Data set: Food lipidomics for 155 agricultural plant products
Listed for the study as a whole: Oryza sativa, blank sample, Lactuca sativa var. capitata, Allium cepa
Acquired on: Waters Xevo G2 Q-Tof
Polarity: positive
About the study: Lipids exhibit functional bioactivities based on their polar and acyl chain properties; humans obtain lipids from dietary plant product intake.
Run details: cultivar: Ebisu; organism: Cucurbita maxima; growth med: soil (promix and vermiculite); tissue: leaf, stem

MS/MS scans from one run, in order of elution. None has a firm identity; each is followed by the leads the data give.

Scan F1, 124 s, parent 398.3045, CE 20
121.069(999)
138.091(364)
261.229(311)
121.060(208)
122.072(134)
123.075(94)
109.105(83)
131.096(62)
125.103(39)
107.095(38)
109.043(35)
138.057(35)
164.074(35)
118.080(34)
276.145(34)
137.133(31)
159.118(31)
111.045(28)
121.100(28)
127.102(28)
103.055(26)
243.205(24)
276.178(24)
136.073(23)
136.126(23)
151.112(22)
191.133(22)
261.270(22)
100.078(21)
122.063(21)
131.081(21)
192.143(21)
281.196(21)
The ion is C26H40NO2+. This scan alone may not settle the call. Much of the strong signal is not assigned to this ion.

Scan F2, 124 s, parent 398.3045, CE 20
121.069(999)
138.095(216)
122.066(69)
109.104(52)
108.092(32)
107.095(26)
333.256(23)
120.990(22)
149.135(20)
The ion is C26H40NO2+. Much of the strong signal is not assigned to this ion.

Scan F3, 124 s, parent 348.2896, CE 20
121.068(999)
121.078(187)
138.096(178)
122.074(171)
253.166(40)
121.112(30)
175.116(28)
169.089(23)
The ion is C22H38NO2+. This scan alone may not settle the call. Much of the strong signal is not assigned to this ion.

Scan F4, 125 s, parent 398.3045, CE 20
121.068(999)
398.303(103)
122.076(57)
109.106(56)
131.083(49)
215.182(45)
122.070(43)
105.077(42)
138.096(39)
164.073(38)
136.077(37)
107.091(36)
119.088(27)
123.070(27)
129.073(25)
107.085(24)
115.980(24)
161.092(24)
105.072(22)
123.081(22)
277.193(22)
The ion is C26H40NO2+. Much of the strong signal is not assigned to this ion.

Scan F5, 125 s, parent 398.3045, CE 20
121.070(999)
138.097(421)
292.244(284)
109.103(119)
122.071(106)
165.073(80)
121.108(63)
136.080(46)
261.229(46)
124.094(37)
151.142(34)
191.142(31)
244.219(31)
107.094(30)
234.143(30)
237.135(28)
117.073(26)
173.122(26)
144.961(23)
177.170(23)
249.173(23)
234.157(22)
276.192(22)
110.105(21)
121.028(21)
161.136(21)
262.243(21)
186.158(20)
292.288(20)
The ion is C26H40NO2+. Much of the strong signal is not assigned to this ion.

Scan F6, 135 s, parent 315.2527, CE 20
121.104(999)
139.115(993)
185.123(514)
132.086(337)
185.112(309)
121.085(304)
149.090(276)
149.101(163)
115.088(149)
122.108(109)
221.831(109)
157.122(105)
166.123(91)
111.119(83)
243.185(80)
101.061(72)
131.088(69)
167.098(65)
The ion is C18H35O4+. This scan alone may not settle the call. Much of the strong signal is not assigned to this ion.

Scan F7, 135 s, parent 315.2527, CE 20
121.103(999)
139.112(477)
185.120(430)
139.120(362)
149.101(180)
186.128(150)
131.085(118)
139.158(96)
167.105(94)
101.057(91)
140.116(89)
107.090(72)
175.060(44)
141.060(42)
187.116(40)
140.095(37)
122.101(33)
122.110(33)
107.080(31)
[M+H]+ of C18H34O4; best candidate, uncertain: Dibutyl sebacate, CCCCOC(=O)CCCCCCCCC(=O)OCCCC. This scan alone may not settle the call.
Candidates for C18H34O4 [M+H]+, with the chance of each: 0.51 Dibutyl sebacate, CCCCOC(=O)CCCCCCCCC(=O)OCCCC; 0.05 10-octoxy-10-oxodecanoic acid, CCCCCCCCOC(=O)CCCCCCCCC(=O)O; 0.04 bis(2-methylpropyl) decanedioate, CC(C)COC(=O)CCCCCCCCC(=O)OCC(C)C; 0.40 not listed
Peak formulas, by exact mass: 131.085: C10H11+; 139.112: C9H15O+; 167.105: C10H15O2+

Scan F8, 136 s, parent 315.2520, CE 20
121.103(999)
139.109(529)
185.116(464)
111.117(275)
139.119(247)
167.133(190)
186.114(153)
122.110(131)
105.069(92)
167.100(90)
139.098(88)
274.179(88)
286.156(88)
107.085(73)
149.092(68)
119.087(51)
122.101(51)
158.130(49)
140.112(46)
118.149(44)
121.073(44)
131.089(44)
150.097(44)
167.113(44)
The ion is C18H35O4+. Much of the strong signal is not assigned to this ion.

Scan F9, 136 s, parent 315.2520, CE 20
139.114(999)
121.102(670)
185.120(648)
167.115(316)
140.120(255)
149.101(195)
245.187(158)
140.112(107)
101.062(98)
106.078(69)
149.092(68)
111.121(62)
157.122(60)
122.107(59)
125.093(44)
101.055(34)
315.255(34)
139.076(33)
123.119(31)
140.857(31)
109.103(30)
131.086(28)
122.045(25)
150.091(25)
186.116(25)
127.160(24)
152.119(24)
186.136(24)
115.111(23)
C18H35O4+; most likely C18H34O4 as [M+H]+. No structure assigned. Much of the strong signal is not assigned to this ion.

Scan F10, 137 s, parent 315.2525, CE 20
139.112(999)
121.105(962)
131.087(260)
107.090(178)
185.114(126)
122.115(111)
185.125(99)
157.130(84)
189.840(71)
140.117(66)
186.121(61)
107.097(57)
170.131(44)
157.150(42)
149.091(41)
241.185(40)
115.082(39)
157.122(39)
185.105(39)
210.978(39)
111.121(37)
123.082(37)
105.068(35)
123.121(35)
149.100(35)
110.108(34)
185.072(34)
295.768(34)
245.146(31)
C18H35O4+; most likely C18H34O4 as [M+H]+. No structure assigned. Much of the strong signal is not assigned to this ion.

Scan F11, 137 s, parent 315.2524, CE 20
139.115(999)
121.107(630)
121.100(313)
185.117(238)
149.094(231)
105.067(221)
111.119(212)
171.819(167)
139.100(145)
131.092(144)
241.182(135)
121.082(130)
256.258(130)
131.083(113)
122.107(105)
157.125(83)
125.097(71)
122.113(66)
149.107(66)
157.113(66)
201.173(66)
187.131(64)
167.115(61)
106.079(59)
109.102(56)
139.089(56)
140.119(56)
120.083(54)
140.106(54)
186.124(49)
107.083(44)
The ion is C18H35O4+. This scan alone may not settle the call. Much of the strong signal is not assigned to this ion.

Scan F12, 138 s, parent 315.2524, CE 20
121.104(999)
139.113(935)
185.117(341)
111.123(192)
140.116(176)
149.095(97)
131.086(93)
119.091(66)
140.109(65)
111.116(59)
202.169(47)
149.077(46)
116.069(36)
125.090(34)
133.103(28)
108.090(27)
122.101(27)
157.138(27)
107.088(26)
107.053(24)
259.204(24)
The ion is C18H35O4+. Much of the strong signal is not assigned to this ion.

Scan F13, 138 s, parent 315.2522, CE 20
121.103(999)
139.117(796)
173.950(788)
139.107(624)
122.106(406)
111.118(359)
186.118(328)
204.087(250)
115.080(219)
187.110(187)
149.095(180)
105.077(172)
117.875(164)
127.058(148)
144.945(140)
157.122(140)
The ion is C18H35O4+. This scan alone may not settle the call. Much of the strong signal is not assigned to this ion.

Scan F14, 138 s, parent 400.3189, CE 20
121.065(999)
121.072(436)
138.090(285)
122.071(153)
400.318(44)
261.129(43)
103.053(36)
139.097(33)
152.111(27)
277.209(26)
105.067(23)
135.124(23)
Tentatively N-[(3-methoxyphenyl)methyl]octadeca-9,12-dienamide, CCCCCC=CCC=CCCCCCCCC(=O)NCc1cccc(OC)c1 or a related isomer (C26H41NO2, [M+H]+).
Peak formulas, by exact mass: 121.065: C8H9O+; 138.090: C8H12NO+; 400.318: precursor

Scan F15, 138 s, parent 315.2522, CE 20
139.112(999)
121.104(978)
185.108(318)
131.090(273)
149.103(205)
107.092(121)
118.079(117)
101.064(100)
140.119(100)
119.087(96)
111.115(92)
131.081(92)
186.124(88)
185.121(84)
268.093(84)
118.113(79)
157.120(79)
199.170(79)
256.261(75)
The ion is C18H35O4+. This scan alone may not settle the call. Much of the strong signal is not assigned to this ion.

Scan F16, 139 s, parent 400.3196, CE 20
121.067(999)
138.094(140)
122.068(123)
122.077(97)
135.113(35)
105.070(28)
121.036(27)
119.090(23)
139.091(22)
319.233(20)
Ion formula probably C26H42NO2+. This scan alone may not settle the call.
Peak formulas, by exact mass: 121.067: C8H9O+
